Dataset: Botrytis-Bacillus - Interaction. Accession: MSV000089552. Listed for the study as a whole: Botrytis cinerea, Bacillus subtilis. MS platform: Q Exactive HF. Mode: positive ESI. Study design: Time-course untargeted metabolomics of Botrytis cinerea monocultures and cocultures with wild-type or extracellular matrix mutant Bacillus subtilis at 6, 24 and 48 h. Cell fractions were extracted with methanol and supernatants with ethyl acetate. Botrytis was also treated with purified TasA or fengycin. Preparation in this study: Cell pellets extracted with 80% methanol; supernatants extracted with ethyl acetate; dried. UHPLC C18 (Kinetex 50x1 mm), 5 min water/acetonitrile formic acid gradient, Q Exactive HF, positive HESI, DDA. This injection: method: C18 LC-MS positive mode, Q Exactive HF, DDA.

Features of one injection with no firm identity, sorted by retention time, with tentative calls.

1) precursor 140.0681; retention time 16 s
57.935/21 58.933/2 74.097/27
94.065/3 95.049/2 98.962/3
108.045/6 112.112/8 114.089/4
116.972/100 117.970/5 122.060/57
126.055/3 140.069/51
No formula scored well. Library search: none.

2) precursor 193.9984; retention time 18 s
55.055/19 73.065/25 73.957/21
91.967/40 117.982/46 119.962/21(C4ClNNa+)
135.993/14(C5H4ClNNa+) 136.075/13 137.972/71(C4H2ClNNaO+)
145.977/21 147.993/100(C6H4ClNNa+) 150.009/39(C6H6ClNNa+)
155.983/15(C4H4ClNNaO2+) 163.988/12(C6H4ClNNaO+) 166.003/96(C6H6ClNNaO+)
168.019/32 179.983/16(C6H4ClNNaO2+) 184.014/32
Ion formula probably C7H6ClNNaO2+. (p = 0.83)

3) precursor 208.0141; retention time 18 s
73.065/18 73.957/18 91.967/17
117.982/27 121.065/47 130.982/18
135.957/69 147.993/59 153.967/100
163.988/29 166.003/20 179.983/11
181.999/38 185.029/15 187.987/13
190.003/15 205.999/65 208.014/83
Precursor loses H2O to 190.003, C2H4 to 179.983, C2H2O to 166.003, C2H4O2 to 147.993. No formula scored well. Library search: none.

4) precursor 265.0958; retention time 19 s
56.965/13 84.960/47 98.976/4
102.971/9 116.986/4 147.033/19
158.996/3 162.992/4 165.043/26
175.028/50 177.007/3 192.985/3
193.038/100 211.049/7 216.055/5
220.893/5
Likely calcium adduct ion: CaC9H21O6+. (p = 0.94)

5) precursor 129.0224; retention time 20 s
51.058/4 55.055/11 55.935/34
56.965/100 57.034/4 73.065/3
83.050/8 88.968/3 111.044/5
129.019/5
No formula scored well. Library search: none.

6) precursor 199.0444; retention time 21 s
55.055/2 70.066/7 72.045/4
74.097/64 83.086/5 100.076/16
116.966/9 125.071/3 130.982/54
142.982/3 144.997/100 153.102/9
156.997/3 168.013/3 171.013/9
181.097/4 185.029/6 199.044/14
Precursor loses C5H8 to 130.982. No formula scored well. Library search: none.

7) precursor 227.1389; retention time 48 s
69.071/8(C5H9+) 86.061/12(C4H8NO+) 86.097/100(C5H12N+)
114.055/16(C5H8NO2+) 114.091/12(C6H12NO+) 154.122/6
181.133/8(C10H17N2O+) 182.155/8 209.128/6(C11H17N2O2+)
220.229/35 227.139/41(C11H19N2O3+ (precursor))
Likely formula C11H18N2O3 ([M+H]+, ion C11H19N2O3+). Likely class: Carboxylic acids and derivatives. (p = 0.82).
Candidates for C11H18N2O3 [M+H]+, with the chance of each: 0.15 cyclo(L-Leu-L-4-Hyp), CC(C)CC1NC(=O)C2CC(O)CN2C1=O; 0.11 CC(C)CC1NC(=O)C2C(O)CCN2C1=O; 0.06 CCC(C)C1NC(=O)C2CC(O)CN2C1=O; 0.04 CCC(C)C1NC(=O)C2C(O)CCN2C1=O; 0.03 CC(C)CC1N=C(O)C2CCC(O)N2C1=O; 0.61 none of these

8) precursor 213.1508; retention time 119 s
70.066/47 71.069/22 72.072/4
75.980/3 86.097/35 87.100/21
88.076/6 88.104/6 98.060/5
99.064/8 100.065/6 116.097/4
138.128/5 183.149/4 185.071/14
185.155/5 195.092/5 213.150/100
Ion formula probably C11H19N2O2+. The selected precursor is its M+2 isotope peak. (p = 0.68)

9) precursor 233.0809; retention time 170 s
54.699/5 59.734/5 153.639/5
190.063/7 191.070/98(C11H11O3+) 223.393/13
223.414/8 233.081/100(C13H13O4+ (precursor))
Ion formula C13H13O4+; adduct and structure open. (p = 0.98)

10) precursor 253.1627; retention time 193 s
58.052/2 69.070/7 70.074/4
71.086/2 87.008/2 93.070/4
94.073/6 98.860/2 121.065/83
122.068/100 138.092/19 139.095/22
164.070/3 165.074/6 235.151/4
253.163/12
Ion formula probably C14H22NO3+. The selected precursor is its M+1 isotope peak.

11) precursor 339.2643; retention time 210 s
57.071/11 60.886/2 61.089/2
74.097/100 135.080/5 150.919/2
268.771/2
Tentative formulas, best first: C19H35N2O3+ (score 0.58, explains 57%). The first would be C19H34N2O3 as [M+H]+. If C19H35N2O3+: fragments: 135.080 C9H11O+, 74.097 C4H12N+, 57.071 C4H9+. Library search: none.

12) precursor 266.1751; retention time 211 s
59.050/3 70.066/10(C4H8N+) 79.055/6(C6H7+)
80.050/3 91.054/3 93.070/13(C7H9+)
94.066/18(C6H8N+) 107.086/6(C8H11+) 115.054/5(C9H7+)
117.070/31(C9H9+) 132.102/6(C6H14NO2+) 134.096/7(C9H12N+)
135.080/100(C9H11O+) 136.076/4(C8H10NO+) 152.107/21(C9H14NO+)
221.032/6 221.058/8 233.111/3
Likely formula C15H23NO3 ([M+H]+, ion C15H24NO3+). (p = 0.70)

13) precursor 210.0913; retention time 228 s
82.893/4 115.054/10(C9H7+) 116.966/7
144.879/5 144.961/8 161.093/5
165.070/37(C13H9+) 167.072/17(C12H9N+•) 180.081/6(C13H10N+)
181.088/5 182.096/28(C13H12N+) 210.091/100(C14H12NO+ (precursor))
Ion formula C14H12NO+; adduct and structure open. A better scan would help confirm this. (p = 0.98)

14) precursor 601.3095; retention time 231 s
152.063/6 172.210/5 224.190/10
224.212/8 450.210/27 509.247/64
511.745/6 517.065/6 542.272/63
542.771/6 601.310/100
Tentative formulas, best first: C30H46N2NaO9+ (score 0.22, explains 60%). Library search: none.

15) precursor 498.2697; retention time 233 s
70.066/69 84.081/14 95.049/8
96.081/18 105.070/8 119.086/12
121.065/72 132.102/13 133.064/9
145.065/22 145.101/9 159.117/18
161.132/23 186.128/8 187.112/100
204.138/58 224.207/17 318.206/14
Precursor loses C6H12O6 to 318.206. Tentative formulas, best first: C25H40NO9+ (score 0.74, explains 81%). If C25H40NO9+: fragments: 318.206 C19H28NO3+, 204.138 C13H18NO+, 187.112 C13H15O+, 186.128 C13H16N+, 161.132 C12H17+, 159.117 C12H15+, 145.101 C11H13+, 145.065 C10H9O+, 133.064 C9H9O+, 121.065 C8H9O+, 119.086 C9H11+, 105.070 C8H9+, 95.049 C6H7O+. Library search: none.

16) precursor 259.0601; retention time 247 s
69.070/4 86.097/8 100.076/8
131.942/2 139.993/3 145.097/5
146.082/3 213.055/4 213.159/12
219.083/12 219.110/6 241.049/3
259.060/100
Precursor loses H2O to 241.049, CH2O2 to 213.055. By mass alone: 100.076 C5H10NO+, 69.070 C5H9+. No formula scored well. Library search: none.

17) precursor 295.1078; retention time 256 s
80.050/13(C5H6N+) 95.086/28 108.045/22(C6H6NO+)
109.102/16 130.066/20(C9H8N+) 139.075/13
144.081/21(C10H10N+) 156.081/21(C11H10N+) 189.164/13
200.070/23(C12H10NO2+) 204.081/24(C15H10N+) 220.141/13
220.167/28 221.107/66(C15H13N2+) 223.123/30(C15H15N2+)
249.102/60(C16H13N2O+) 252.089/15(C15H12N2O2+•) 267.112/100
Likely formula C17H14N2O3 ([M+H]+, ion C17H15N2O3+). (p = 0.93).
Candidates for C17H14N2O3 [M+H]+, with the chance of each: 0.09 O=Cc1ccc2n1C(Cc1c[nH]c3ccccc13)C(=O)OC2; 0.04 O=Cc1ccc2n1C(C(=O)O)Cc1c([nH]c3ccccc13)C2 (in silico); 0.87 none of these

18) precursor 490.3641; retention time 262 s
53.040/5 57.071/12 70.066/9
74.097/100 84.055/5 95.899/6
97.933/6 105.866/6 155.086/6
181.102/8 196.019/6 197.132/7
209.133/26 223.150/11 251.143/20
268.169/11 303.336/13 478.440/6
By mass alone: 155.086 C12H11+, 74.097 C4H12N+, 70.066 C4H8N+, 57.071 C4H9+. Tentative formulas, best first: C28H48N3O4+ (score 0.23, explains 57%). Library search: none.

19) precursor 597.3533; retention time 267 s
68.050/28(C4H6N+) 70.066/37(C4H8N+) 105.070/19(C8H9+)
119.086/46(C9H11+) 131.086/21(C10H11+) 133.101/41(C10H13+)
136.112/31(C9H14N+) 143.085/18(C11H11+) 145.101/32(C11H13+)
157.101/67(C12H13+) 164.107/31(C10H14NO+) 165.091/21(C10H13O2+)
169.101/17(C13H13+) 173.132/22(C13H17+) 182.118/100(C10H16NO2+)
197.133/30(C15H17+) 206.119/19(C12H16NO2+) 215.143/56(C15H19O+)
Ion formula probably C34H49N2O7+. (p = 0.63)

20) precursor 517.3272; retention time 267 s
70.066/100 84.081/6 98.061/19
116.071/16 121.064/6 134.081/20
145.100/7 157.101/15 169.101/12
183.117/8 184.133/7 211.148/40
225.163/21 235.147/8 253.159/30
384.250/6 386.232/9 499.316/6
By mass alone: 157.101 C12H13+, 134.081 C5H12NO3+, 116.071 C5H10NO2+, 98.061 C5H8NO+, 84.081 C5H10N+, 70.066 C4H8N+. No formula scored well. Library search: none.

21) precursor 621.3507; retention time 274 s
56.953/4 172.074/5(C9H11NNaO+) 202.888/5
218.248/5 218.270/50 224.826/4
267.135/7 289.164/11(C12H26NaO6+) 303.304/6
303.338/8 306.166/7 335.186/5(C19H27O5+)
396.252/6(C23H35NNaO3+) 398.230/71(C22H33NNaO4+) 440.241/13(C24H35NNaO5+)
603.335/19 621.350/100(C34H50N2NaO7+ (precursor))
Likely formula C34H50N2O7 ([M+Na]+, ion C34H50N2NaO7+). A better scan would help confirm this. (p = 0.74)

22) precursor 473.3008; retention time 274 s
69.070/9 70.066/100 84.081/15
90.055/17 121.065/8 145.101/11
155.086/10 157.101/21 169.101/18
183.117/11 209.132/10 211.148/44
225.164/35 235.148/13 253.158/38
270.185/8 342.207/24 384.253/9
By mass alone: 157.101 C12H13+, 155.086 C12H11+, 145.101 C11H13+, 121.065 C8H9O+, 90.055 C3H8NO2+, 84.081 C5H10N+, 70.066 C4H8N+, 69.070 C5H9+. No formula scored well. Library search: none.

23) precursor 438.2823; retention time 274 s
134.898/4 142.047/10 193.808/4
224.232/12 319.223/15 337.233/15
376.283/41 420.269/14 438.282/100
Ion formula C22H41NNaO6+; adduct and structure open. Another ion of the same compound would help confirm this.

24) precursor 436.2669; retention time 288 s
108.976/5 151.829/5 176.840/6
317.209/19(C18H30NaO3+) 335.218/16 374.266/39(C21H37NNaO3+)
418.253/14 436.267/100(C22H39NNaO6+ (precursor))
Likely formula C22H39NO6 ([M+Na]+, ion C22H39NNaO6+). A better scan would help confirm this. (p = 0.92)

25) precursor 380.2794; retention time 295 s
56.050/17(C3H6N+) 67.055/5(C5H7+) 74.061/50(C3H8NO+)
79.055/4(C6H7+) 81.070/8(C6H9+) 93.070/10(C7H9+)
95.086/5(C7H11+) 102.055/40(C4H8NO2+) 107.085/6(C8H11+)
120.066/100(C4H10NO3+) 121.101/6(C9H13+) 131.086/3
135.117/3 232.758/3 243.210/3
261.221/4 303.323/3
Likely formula C22H37NO4 ([M+H]+, ion C22H38NO4+). Likely class: Carboxylic acids and derivatives. (p = 0.97)
